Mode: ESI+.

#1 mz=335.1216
52.9980 49
53.9121 47
54.0277 50
55.0547 54 C4H7+
68.0917 54
70.0422 48
70.0655 83 C4H8N+
85.9072 48
95.0493 67 C6H7O+
97.8705 54
120.0806 81 C8H10N+
275.1004 345 C12H16N2NaO4+ loss of C2H4O2
335.1214 999 C14H20N2NaO6+ (precursor)
ID: Ion formula probably C14H20N2NaO6+. This scan alone may not settle the call. Estimated probability 0.73. Eluted at 114 s.

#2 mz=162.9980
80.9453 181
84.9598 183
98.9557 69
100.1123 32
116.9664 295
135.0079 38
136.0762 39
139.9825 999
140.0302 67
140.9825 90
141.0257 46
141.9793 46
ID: Reads as inorganic or metal-containing ion. Estimated probability 0.80. Eluted at 105 s.

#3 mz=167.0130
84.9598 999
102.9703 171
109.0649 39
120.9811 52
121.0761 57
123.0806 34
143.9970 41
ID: Reads as inorganic or metal-containing ion. Estimated probability 0.80. Eluted at 117 s.

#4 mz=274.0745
69.0338 191 C4H5O+
70.0654 40
83.0492 31
114.0373 32
119.0163 999 C4H7O2S+
120.0197 69
142.0323 328 C6H8NOS+
159.0919 184
168.0811 30
170.0271 51 C7H8NO2S+
182.0637 39
184.0762 78
188.0713 32
191.0376 243 C7H11O4S+ loss of C4H5NO
196.0973 60 C10H14NO3+ loss of CH2O2S
202.0869 177
210.0586 132 C10H12NO2S+ loss of CH2O2 + H2O
215.0816 153
228.0690 108 C10H14NO3S+ loss of CH2O2
230.0563 36
256.1180 35
ID: Ion formula probably C11H16NO5S+. Estimated probability 0.83. Eluted at 118 s.

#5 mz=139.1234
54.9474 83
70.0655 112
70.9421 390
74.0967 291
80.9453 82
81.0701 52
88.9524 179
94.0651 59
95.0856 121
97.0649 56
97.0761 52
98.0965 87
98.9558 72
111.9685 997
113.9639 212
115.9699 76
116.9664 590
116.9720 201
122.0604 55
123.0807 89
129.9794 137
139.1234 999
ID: Ion formula probably C8H15N2+. This spectrum alone may not be enough to confirm it. Some main peaks are unassigned, so the spectrum may be mixed. Eluted at 114 s.

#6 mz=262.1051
70.0655 116 C4H8N+
82.0653 80 C5H8N+
86.0601 82 C4H8NO+
100.0758 166 C5H10NO+
101.0601 95 C5H9O2+
104.0530 149
116.0708 95 C5H10NO2+
120.0810 161 C8H10N+
128.0706 63 C6H10NO2+
145.0762 120
154.1978 73
169.0862 69 C9H13O3+ loss of C3H4NNaO
170.0604 159 C11H8NO+ loss of CH9NaO3
182.1182 69 C10H16NO2+ loss of C2HNaO2
188.0708 326 C11H10NO2+ loss of CH7NaO2
189.0746 73
200.1288 82
204.0659 114
224.8719 70
226.1076 112 C11H16NO4+ loss of CHNa
245.1281 159
262.1053 999 C12H17NNaO4+ (precursor)
ID: C12H17NNaO4+; most likely C12H17NO4 as [M+Na]+. No structure assigned. This ion alone may not settle the call. Estimated probability 0.87. Eluted at 119 s.

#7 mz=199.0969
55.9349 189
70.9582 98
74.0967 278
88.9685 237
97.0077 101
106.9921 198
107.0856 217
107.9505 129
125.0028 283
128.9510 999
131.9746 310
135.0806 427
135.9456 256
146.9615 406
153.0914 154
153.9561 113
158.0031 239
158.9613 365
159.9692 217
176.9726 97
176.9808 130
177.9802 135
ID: C10H15O4+; most likely C10H14O4 as [M+H]+. No structure assigned. Some main peaks are unassigned, so the spectrum may be mixed. Eluted at 116 s.

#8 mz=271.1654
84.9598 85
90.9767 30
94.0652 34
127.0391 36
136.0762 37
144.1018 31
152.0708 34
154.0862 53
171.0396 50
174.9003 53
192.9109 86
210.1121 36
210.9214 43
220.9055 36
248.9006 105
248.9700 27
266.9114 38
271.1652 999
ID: Ion formula probably C13H23N2O4+. This scan alone may not settle the call. Eluted at 107 s.

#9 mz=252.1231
60.9928 30 CHO3+
62.0863 35
66.0225 33
77.8744 34
82.9358 30
87.0443 40 C4H7O2+
152.0707 46 C8H10NO2+
157.9304 40
174.0549 39 C10H8NO2+ loss of C3H10O2
178.0498 39 C9H8NO3+ loss of C4H10O
224.0922 251 C11H14NO4+ loss of C2H4
225.0940 54
235.1438 62
252.1231 999 C13H18NO4+ (precursor)
ID: C13H18NO4+; most likely C13H17NO4 as [M+H]+. No structure assigned. Estimated probability 0.85. Eluted at 110 s.
Possible structures for C13H17NO4 [M+H]+ (probability): CCOC(=O)c1cc(C(=O)OCC)c(C)nc1C 24%; other 76%

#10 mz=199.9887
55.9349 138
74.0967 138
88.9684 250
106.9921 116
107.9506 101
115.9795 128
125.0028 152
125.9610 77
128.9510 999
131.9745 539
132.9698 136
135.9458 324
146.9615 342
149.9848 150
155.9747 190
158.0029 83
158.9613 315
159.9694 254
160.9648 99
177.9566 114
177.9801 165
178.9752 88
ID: Reads as inorganic or metal-containing ion. Estimated probability 0.80. Eluted at 110 s.

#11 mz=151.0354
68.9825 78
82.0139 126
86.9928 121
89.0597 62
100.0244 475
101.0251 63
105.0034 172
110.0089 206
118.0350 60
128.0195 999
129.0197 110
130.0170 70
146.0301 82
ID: Reads as magnesium adduct ion (MgC5H7N2O2+). Estimated probability 0.79. Eluted at 116 s.

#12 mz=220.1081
90.0551 61 C3H8NO2+
90.9767 802
91.8873 72
93.8639 60
134.0714 110 C7H8N3+ loss of C4H6O2
161.0603 133 C10H9O2+ loss of CH5N3
163.0388 301 C7H5N3O2+•
163.1233 110
176.0712 82 C10H10NO2+ loss of CH4N2
202.0981 653 C11H12N3O+ loss of H2O
220.1081 999 C11H14N3O2+ (precursor)
ID: The ion is C11H14N3O2+. Estimated probability 0.95. Eluted at 115 s.

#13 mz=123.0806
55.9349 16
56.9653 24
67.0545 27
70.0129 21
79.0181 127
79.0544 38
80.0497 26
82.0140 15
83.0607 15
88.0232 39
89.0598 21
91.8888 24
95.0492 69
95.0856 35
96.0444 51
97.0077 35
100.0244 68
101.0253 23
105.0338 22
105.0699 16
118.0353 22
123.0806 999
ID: C8H11O+; most likely C8H10O as [M+H]+. No structure assigned. Eluted at 112 s.

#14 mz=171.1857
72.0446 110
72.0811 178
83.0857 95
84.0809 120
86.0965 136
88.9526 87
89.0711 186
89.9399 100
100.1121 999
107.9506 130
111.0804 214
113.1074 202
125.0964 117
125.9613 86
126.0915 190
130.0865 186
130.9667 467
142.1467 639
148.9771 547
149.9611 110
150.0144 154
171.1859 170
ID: C10H23N2+; most likely C10H22N2 as [M+H]+. No structure assigned. Eluted at 116 s.

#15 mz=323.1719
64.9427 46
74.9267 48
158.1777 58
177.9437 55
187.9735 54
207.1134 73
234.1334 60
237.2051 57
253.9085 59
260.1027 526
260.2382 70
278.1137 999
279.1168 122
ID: Precursor loses C2H7N to 278.1137. Formula candidates: C15H23N4O4+ 0.21. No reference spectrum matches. Eluted at 106 s.

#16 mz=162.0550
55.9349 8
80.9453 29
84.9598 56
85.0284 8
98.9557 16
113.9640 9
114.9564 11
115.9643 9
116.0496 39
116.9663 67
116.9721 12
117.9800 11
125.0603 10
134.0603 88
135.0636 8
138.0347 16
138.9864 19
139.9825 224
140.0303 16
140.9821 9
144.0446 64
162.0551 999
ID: The ion is C9H8NO2+. Possibly formed in the source. Eluted at 115 s.

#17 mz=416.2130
71.0494 31
75.0444 40
81.0336 111 C5H5O+
95.0492 119 C6H7O+
97.0285 46 C5H5O2+
99.0441 224 C5H7O2+
109.0285 49 C6H5O2+
111.0442 94 C6H7O2+
113.0599 40 C6H9O2+
125.0600 96 C7H9O2+
127.0755 83 C7H11O2+
141.0549 112 C7H9O3+
155.0704 999 C8H11O3+
156.0737 111
173.0811 145 C8H13O4+
174.0846 36
205.1078 49 C9H17O5+
ID: C16H34NO11+; most likely C16H30O11 as [M+NH4]+. No structure assigned. Estimated probability 0.88. Eluted at 112 s.

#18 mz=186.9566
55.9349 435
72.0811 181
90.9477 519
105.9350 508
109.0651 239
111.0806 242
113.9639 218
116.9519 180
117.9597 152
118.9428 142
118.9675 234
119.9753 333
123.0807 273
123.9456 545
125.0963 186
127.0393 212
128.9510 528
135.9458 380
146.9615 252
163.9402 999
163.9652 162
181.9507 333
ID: Reads as inorganic or metal-containing ion. Estimated probability 0.80. Eluted at 104 s.

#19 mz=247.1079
83.8871 65
84.9599 75
97.8531 67
124.0871 370
130.0656 122 C9H8N+
132.0988 64
144.0810 113 C10H10N+
146.0605 96 C9H8NO+
156.0809 999 C11H10N+ loss of C2H5NO3
157.0844 73
162.0171 76
170.0603 139 C11H8NO+ loss of C2H7NO2
174.0915 130 C11H12NO+ loss of C2H3NO2
184.0429 123
188.0713 90 C11H10NO2+ loss of C2H5NO
224.9274 358
229.0979 93 C13H13N2O2+ loss of H2O
230.0488 80
230.0814 212 C13H12NO3+ loss of NH3
231.0859 84
242.8374 72
247.1079 165 C13H15N2O3+ (precursor)
ID: C13H15N2O3+; most likely C13H14N2O3 as [M+H]+. No structure assigned. Estimated probability 0.89. Eluted at 111 s.
Possible structures for C13H14N2O3 [M+H]+ (probability): O=C(O)C1Cc2c([nH]c3ccccc23)C(CO)N1 28%; N-Acetyltryptophan, CC(=O)NC(Cc1c[nH]c2ccccc12)C(=O)O 4%; other 68%

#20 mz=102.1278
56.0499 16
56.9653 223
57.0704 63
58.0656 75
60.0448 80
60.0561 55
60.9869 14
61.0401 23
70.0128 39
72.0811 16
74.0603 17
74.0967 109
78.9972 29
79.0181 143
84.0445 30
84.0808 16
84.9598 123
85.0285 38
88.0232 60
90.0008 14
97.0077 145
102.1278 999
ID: C6H16N+; most likely C6H15N as [M+H]+. No structure assigned. Eluted at 108 s.

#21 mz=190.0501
59.0498 45
128.0197 48
139.9829 43
144.0450 35
162.0550 999 C9H8NO2+ loss of CO
163.0583 139
167.9772 64
190.0506 54 C10H8NO3+ (precursor)
ID: [M+H]+ of C10H7NO3; best candidate, uncertain: Kynurenic acid, O=C(O)c1cc(=O)c2ccccc2[nH]1. Estimated probability 0.54. Eluted at 115 s.
Possible structures for C10H7NO3 [M+H]+ (probability): Kynurenic acid, O=C(O)c1cc(=O)c2ccccc2[nH]1 54%; 8-hydroxy-2-quinolinecarboxylic acid, O=C(O)c1ccc2cccc(O)c2n1 5%; other 41%

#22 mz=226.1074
55.0547 155 C4H7+
81.0701 63 C6H9+
82.0653 79 C5H8N+
85.0285 100 C4H5O2+
86.0966 115 C5H12N+
90.9766 659
101.0598 148 C5H9O2+
106.0652 162 C7H8N+
123.0807 83 C8H11O+
126.0552 336 C6H8NO2+
134.0602 334 C8H8NO+ loss of C3H8O3
151.0753 60 C9H11O2+ loss of C2H5NO2
152.0706 256 C8H10NO2+ loss of C3H6O2
163.9404 86
180.0658 712 C9H10NO3+ loss of C2H6O
180.1020 201 C10H14NO2+ loss of CH2O2
182.0817 76 C9H12NO3+ loss of C2H4O
184.9698 83
198.1129 76 C10H16NO3+ loss of CO
208.0972 145 C11H14NO3+ loss of H2O
210.1124 97
226.1072 999 C11H16NO4+ (precursor)
ID: C11H16NO4+; most likely C11H15NO4 as [M+H]+. No structure assigned. Estimated probability 0.77. Eluted at 117 s.
